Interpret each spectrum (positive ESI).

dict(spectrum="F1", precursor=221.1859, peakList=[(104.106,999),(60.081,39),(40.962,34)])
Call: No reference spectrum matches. Candidate ion formulas, none certain: C10H25N2O3+ (71% of fragment height). Low-mass fragments fit 104.106 C5H14NO+. Often a marker: 104.106 (choline); isomers are possible. It comes off at 262 s.

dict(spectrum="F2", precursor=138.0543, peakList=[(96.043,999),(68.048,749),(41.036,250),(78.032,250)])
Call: Composition C7H8NO2+; not identified further. May be an in-source fragment. Much of the strong signal is not assigned to this ion. It comes off at 263 s.

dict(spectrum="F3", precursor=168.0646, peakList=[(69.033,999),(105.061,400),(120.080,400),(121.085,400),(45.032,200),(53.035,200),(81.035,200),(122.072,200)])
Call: Best ion formula, uncertain: C8H10NO3+. It comes off at 263 s.

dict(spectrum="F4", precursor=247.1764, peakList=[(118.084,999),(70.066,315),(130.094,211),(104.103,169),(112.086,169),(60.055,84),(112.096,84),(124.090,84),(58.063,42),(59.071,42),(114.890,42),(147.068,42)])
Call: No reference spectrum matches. Candidate ion formulas, none certain: C10H23N4O3+ (50% of fragment height). Low-mass fragments fit 70.066 C4H8N+. Often a marker: 70.066 (proline immonium); isomers are possible. It comes off at 263 s.

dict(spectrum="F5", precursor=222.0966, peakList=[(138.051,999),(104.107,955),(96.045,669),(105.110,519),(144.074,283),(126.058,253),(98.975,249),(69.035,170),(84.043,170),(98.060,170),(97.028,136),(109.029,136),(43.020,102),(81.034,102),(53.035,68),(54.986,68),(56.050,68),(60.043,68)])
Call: Tentatively N-acetylglucosamine, CC(=O)NC1C(O)OC(CO)C(O)C1O or a related isomer (C8H15NO6, [M+H]+). Class: Organooxygen compounds. (p = 0.51). It comes off at 264 s.
Possible structures for C8H15NO6 [M+H]+ (probability): 18% N-acetylglucosamine, CC(=O)NC1C(O)OC(CO)C(O)C1O | 82% something else
Peak formulas, by exact mass: 109.029: C6H5O2+ | 104.107: C5H14NO+ | 98.060: C5H8NO+ | 97.028: C5H5O2+ | 96.045: C5H6NO+ | 84.043: C4H6NO+ | 81.034: C5H5O+ | 69.035: C4H5O+ | 56.050: C3H6N+

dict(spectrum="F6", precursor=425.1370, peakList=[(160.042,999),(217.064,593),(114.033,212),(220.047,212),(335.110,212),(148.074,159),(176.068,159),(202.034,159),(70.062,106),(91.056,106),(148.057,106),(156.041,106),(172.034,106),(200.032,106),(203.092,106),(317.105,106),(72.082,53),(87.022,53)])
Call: Tentatively Furbucillin, CC(C)CC(OC(=O)c1ccco1)C(=O)NC1C(=O)N2C1SC(C)(C)C2C(=O)O or a related isomer (C19H24N2O7S, [M+H]+). A better scan would help confirm this. (p = 0.68). It comes off at 264 s.
Possible structures for C19H24N2O7S [M+H]+ (probability): 68% Furbucillin, CC(C)CC(OC(=O)c1ccco1)C(=O)NC1C(=O)N2C1SC(C)(C)C2C(=O)O | 32% something else
Peak formulas, by exact mass: 335.110: C17H19O7+ (C2H6N2S lost) | 317.105: C14H21O6S+ | 203.092: C9H15O5+ | 202.034: C7H8NO6+ | 160.042: C6H10NO2S+ | 91.056: C4H11S+

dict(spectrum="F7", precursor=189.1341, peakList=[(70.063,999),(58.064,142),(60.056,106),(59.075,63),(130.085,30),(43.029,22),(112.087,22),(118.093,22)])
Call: Best ion formula, uncertain: C7H17N4O2+. The call may need more than this one scan. Much of the strong signal is not assigned to this ion. It comes off at 264 s.

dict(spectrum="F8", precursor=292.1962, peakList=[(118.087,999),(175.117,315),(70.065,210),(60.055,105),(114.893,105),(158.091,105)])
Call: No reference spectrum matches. No formula scored well. Low-mass fragments fit 118.087 C5H12NO2+, 70.065 C4H8N+. Often a marker: 70.065 (proline immonium); isomers are possible. It comes off at 264 s.

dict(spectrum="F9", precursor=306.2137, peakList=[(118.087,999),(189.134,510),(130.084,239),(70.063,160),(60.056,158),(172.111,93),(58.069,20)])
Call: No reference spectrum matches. No formula scored well. Low-mass fragments fit 118.087 C5H12NO2+. It comes off at 265 s.

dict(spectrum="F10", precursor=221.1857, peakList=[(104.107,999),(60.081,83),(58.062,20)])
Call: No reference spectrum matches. Candidate ion formulas, none certain: C10H25N2O3+ (75% of fragment height). If C10H25N2O3+: fragments: 104.107 C5H14NO+, 60.081 C3H10N+. It comes off at 266 s.

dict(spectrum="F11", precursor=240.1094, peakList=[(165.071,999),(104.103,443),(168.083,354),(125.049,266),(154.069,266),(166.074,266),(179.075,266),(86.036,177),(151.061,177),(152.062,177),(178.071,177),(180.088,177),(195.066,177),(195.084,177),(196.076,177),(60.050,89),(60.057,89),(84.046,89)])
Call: Composition C9H14N5O3+; not identified further. A better scan would help confirm this. Much of the strong signal is not assigned to this ion. It comes off at 266 s.

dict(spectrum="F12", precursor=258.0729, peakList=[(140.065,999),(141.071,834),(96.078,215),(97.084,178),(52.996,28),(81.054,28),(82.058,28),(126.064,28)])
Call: Composition C9H17KNO5+; not identified further. Another ion of the same compound would help confirm this. Much of the strong signal is not assigned to this ion. It comes off at 266 s.

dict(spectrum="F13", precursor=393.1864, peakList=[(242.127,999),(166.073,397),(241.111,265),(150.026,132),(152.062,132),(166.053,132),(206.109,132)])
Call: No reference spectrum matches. Candidate ion formulas, none certain: C16H29N2O9+ (100% of fragment height). It comes off at 266 s.

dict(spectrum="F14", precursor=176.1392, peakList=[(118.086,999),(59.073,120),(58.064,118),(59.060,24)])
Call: Best ion formula, uncertain: C7H18N3O2+. (p = 0.84). It comes off at 266 s.
Peak formulas, by exact mass: 118.086: C5H12NO2+ (C2H6N2 lost) | 58.064: C3H8N+

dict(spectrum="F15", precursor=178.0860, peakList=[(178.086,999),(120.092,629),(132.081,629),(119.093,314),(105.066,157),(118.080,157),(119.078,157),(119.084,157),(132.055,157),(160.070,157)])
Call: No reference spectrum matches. No formula scored well. Losses from the precursor: CH2O2 to 132.081. Low-mass fragments fit 132.081 C9H10N+. It comes off at 266 s.

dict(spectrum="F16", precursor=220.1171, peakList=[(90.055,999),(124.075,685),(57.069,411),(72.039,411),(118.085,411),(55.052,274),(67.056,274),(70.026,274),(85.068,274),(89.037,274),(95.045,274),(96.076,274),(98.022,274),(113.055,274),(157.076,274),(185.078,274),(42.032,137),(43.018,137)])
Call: [M+H]+ of C9H17NO5; best candidate, uncertain: pantothenic acid, CC(C)(CO)C(O)C(=O)NCCC(=O)O. It comes off at 266 s.

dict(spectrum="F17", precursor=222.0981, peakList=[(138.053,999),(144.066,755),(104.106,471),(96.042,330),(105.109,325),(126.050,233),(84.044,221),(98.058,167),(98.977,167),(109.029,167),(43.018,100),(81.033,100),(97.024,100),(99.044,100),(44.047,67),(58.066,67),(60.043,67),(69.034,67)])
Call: Tentatively N-acetylglucosamine, CC(=O)NC1C(O)OC(CO)C(O)C1O or a related isomer (C8H15NO6, [M+H]+). Class: Organooxygen compounds. (p = 0.51). It comes off at 266 s.
Possible structures for C8H15NO6 [M+H]+ (probability): 18% N-acetylglucosamine, CC(=O)NC1C(O)OC(CO)C(O)C1O | 82% something else
Peak formulas, by exact mass: 144.066: C6H10NO3+ (C2H6O3 lost) | 109.029: C6H5O2+ | 104.106: C5H14NO+ | 99.044: C5H7O2+ | 84.044: C4H6NO+ | 81.033: C5H5O+ | 69.034: C4H5O+ | 43.018: C2H3O+

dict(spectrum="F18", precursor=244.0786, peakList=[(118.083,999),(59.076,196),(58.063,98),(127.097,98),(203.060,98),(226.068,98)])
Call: Composition C8H15NNaO6+; not identified further. Another ion of the same compound would help confirm this. It comes off at 266 s.

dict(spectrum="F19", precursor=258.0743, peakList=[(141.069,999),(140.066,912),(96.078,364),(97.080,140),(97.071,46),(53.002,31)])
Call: Best ion formula, uncertain: C9H17KNO5+. Another ion of the same compound would help confirm this. Much of the strong signal is not assigned to this ion. The spectrum may be mixed. It comes off at 267 s.

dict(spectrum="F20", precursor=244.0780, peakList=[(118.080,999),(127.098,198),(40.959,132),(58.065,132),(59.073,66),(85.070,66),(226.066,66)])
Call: Composition C8H15NNaO6+; not identified further. Another ion of the same compound would help confirm this. Much of the strong signal is not assigned to this ion. It comes off at 267 s.

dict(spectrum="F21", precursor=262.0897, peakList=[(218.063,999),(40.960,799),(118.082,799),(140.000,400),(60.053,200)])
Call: Best ion formula, uncertain: C9H13N5NaO3+. Another ion of the same compound would help confirm this. The spectrum may be mixed. It comes off at 267 s.

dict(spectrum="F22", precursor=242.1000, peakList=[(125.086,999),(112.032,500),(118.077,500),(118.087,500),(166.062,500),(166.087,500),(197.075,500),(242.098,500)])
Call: Best ion formula, uncertain: C9H17NNaO5+. A better scan would help confirm this. (p = 0.72) The spectrum may be mixed. It comes off at 268 s.
Peak formulas, by exact mass: 242.098: precursor | 166.087: C9H12NO2+ (H5NaO3 lost) | 118.087: C5H12NO2+

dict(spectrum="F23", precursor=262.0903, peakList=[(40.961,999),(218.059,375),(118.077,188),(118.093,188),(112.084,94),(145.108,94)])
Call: Best ion formula, uncertain: C9H13N5NaO3+. Another ion of the same compound would help confirm this. Much of the strong signal is not assigned to this ion. It comes off at 268 s.

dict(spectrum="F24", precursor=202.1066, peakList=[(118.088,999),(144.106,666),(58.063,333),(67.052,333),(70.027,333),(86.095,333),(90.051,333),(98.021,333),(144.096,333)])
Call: Composition C9H16NO4+; not identified further. Another ion of the same compound would help confirm this. Much of the strong signal is not assigned to this ion. It comes off at 268 s.

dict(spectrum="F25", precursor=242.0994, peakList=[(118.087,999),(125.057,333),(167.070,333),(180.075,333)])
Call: Best ion formula, uncertain: C9H17NNaO5+. (p = 0.51). It comes off at 268 s.
Peak formulas, by exact mass: 167.070: C9H11O3+ (H6NNaO2 lost) | 125.057: C5H10NaO2+ | 118.087: C5H12NO2+

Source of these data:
Organism: Homo sapiens
Acquired on: ABI Sciex 6600 TripleTOF
Strain: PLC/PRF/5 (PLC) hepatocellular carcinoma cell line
Material: Cultured cells
Genotype: circLARP2 knockout
This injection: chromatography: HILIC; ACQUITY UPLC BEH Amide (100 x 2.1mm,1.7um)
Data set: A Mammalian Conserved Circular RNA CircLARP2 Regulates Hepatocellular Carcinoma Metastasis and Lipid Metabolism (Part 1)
